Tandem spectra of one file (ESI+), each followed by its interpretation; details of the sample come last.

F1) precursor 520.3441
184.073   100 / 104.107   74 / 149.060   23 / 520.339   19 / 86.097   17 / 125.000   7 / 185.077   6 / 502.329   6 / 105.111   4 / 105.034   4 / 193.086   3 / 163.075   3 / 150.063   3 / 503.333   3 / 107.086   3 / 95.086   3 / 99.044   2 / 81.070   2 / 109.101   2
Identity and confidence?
By mass alone: 104.107 C5H14NO+, 86.097 C5H12N+. Possible markers: 104.107 (choline). RT = 307 s

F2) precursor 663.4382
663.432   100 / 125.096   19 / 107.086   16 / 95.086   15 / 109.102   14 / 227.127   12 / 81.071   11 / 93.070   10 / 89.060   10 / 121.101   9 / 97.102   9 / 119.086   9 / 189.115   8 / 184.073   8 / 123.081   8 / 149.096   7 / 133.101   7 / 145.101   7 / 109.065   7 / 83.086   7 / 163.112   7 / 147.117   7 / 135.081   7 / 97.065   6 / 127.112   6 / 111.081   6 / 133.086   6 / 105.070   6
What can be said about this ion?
By mass alone: 109.102 C8H13+, 107.086 C8H11+, 95.086 C7H11+. RT = 308 s

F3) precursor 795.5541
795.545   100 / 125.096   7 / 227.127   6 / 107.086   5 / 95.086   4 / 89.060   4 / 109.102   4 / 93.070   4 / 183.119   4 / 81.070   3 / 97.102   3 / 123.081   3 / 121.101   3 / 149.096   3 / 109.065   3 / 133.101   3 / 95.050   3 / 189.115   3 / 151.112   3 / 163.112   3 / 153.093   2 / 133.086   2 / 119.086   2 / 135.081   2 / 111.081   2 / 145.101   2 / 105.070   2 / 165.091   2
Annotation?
By mass alone: 107.086 C8H11+, 95.086 C7H11+, 89.060 C4H9O2+. Possible markers: 89.060 (polyethylene glycol unit). RT = 308 s

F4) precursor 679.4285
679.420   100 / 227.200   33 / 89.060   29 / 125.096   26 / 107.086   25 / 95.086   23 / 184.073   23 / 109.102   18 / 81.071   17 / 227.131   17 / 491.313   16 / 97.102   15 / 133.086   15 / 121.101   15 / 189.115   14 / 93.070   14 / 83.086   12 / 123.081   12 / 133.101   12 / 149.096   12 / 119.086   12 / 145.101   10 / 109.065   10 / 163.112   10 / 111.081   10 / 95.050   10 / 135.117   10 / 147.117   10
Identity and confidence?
By mass alone: 107.086 C8H11+, 95.086 C7H11+, 89.060 C4H9O2+. Possible markers: 89.060 (polyethylene glycol unit). RT = 309 s

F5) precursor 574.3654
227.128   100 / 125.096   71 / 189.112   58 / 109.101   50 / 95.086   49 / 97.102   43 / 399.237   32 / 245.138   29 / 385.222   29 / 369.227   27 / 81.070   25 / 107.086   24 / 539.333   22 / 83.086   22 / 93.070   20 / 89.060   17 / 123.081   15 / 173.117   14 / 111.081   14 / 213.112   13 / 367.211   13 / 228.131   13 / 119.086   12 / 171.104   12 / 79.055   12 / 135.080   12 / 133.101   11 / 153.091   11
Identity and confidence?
By mass alone: 109.101 C8H13+, 97.102 C7H13+, 95.086 C7H11+. RT = 310 s

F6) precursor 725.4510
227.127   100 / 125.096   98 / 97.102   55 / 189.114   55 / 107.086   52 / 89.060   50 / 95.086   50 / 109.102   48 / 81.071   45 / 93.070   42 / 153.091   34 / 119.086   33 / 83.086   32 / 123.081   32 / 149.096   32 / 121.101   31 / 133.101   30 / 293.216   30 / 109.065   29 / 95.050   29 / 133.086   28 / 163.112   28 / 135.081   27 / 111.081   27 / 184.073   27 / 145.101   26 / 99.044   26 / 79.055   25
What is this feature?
By mass alone: 107.086 C8H11+, 97.102 C7H13+, 89.060 C4H9O2+. Possible markers: 89.060 (polyethylene glycol unit). RT = 310 s

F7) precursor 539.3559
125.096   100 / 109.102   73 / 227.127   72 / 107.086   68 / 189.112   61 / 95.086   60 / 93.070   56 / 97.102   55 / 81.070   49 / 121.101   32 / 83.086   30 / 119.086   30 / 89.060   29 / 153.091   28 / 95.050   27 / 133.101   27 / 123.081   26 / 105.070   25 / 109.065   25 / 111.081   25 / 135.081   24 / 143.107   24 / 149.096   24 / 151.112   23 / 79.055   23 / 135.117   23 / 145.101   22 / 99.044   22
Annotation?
By mass alone: 109.102 C8H13+, 107.086 C8H11+, 95.086 C7H11+. Tentative formulas, best first: C30H51O8+, score 0.26. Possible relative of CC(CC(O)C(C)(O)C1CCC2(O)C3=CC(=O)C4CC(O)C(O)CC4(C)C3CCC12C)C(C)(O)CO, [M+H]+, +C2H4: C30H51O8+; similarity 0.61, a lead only. RT = 311 s

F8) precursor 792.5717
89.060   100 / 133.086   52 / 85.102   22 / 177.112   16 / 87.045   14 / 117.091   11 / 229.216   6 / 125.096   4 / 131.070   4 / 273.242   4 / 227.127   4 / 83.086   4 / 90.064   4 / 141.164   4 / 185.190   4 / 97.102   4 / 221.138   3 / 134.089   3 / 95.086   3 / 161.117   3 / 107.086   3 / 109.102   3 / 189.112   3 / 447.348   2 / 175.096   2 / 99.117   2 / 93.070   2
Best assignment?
[M+NH4]+ of C38H78O15; a weak lead is CCCCCCCCCCOCCOCCOCCOCCOCCOCCOCCOCCOCCOCCOCCOCCOCCOCCO or something close to it. Class: Organooxygen compounds. This scan alone may not settle the call. RT = 311 s.
Ranked candidates for C38H78O15 [M+NH4]+: CCCCCCCCCCOCCOCCOCCOCCOCCOCCOCCOCCOCCOCCOCCOCCOCCOCCO: 0.56 | not listed: 0.44

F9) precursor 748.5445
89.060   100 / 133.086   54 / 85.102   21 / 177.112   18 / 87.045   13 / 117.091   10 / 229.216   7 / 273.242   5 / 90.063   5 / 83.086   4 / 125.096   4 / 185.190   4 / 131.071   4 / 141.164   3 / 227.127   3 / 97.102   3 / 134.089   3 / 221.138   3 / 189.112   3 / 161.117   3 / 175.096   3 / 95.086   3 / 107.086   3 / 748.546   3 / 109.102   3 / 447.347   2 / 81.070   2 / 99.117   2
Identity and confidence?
By mass alone: 133.086 C6H13O3+, 89.060 C4H9O2+, 85.102 C6H13+. Possible markers: 133.086 (polyethylene glycol unit), 89.060 (polyethylene glycol unit). RT = 311 s

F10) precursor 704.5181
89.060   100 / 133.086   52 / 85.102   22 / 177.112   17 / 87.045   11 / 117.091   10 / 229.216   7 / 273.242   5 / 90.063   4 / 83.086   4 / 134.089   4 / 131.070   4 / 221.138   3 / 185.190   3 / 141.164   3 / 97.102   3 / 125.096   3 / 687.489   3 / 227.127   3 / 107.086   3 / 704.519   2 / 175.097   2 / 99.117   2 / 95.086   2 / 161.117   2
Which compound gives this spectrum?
[M+NH4]+ of C34H70O13; a weak lead is CCCCCCCCCCOCCOCCOCCOCCOCCOCCOCCOCCOCCOCCOCCOCCO or something close to it. Class: Organooxygen compounds. RT = 312 s.
Ranked candidates for C34H70O13 [M+NH4]+: CCCCCCCCCCOCCOCCOCCOCCOCCOCCOCCOCCOCCOCCOCCOCCO: 0.54 | not listed: 0.46

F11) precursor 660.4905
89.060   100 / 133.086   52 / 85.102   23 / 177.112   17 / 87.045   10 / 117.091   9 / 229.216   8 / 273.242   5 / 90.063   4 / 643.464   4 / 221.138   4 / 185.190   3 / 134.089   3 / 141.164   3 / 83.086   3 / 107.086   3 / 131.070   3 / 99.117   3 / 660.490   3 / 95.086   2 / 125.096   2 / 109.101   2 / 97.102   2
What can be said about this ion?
[M+NH4]+ of C32H66O12; a weak lead is CCCCCCCCCCOCCOCCOCCOCCOCCOCCOCCOCCOCCOCCOCCO or something close to it. Class: Organooxygen compounds. RT = 312 s.
Ranked candidates for C32H66O12 [M+NH4]+: CCCCCCCCCCOCCOCCOCCOCCOCCOCCOCCOCCOCCOCCOCCO: 0.58 | not listed: 0.42

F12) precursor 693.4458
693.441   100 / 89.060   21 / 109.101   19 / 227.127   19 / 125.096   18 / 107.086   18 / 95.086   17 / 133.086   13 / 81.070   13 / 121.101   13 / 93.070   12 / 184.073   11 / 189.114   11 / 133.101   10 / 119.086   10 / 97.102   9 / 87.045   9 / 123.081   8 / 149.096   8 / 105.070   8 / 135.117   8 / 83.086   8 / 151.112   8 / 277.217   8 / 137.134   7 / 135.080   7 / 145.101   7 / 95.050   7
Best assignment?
By mass alone: 109.101 C8H13+, 107.086 C8H11+, 89.060 C4H9O2+. Possible markers: 89.060 (polyethylene glycol unit). RT = 313 s

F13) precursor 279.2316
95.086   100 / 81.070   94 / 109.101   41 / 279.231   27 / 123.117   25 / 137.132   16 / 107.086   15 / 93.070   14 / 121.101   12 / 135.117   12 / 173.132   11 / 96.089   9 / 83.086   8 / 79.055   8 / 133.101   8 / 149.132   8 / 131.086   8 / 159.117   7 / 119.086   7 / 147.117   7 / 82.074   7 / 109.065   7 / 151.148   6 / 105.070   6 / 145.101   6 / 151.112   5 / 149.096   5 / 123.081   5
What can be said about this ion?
Probably FA 18:3, C18H30O2, as [M+H]+. RT = 313 s

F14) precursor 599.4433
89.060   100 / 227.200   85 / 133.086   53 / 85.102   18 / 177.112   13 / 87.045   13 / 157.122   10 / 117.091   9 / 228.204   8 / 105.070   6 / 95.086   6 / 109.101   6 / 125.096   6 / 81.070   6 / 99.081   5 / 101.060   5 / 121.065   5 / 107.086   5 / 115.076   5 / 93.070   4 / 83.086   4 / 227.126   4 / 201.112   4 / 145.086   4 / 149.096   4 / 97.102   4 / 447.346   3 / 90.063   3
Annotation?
By mass alone: 133.086 C6H13O3+, 89.060 C4H9O2+, 85.102 C6H13+. Possible markers: 133.086 (polyethylene glycol unit), 89.060 (polyethylene glycol unit). RT = 314 s

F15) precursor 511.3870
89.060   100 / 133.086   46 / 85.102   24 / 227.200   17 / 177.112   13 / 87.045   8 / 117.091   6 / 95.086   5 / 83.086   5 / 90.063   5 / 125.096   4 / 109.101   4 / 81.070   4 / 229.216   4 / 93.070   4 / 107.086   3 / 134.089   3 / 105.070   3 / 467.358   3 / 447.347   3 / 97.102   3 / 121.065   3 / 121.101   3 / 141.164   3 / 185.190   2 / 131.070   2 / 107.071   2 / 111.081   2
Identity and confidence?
Best ion formula, uncertain: C26H55O9+. RT = 314 s.
Ranked candidates for C26H54O9 [M+H]+: CCCCCCCCCCOCCOCCOCCOCCOCCOCCOCCOCCO: 0.32 | CC(C)CCCCCCCOCCOCCOCCOCCOCCOCCOCCOCCO: 0.03 | not listed: 0.65

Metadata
Sample origin: Homo sapiens
Mass spectrometer: Q Exactive
Preparation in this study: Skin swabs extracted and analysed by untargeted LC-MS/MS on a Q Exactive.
Run details: material: skin swab
Title: MS Person Group 2
Tags: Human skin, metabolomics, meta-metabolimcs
